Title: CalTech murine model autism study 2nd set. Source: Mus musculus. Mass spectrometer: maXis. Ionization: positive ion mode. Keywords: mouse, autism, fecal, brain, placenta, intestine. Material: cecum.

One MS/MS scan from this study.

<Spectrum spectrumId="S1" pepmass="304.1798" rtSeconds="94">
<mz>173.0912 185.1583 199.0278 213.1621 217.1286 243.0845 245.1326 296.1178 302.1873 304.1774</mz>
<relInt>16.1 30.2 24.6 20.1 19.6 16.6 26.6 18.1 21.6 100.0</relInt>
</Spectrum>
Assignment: Ion formula probably C15H22N5O2+. A better scan would help confirm this. Much of the strong signal is not assigned to this ion.
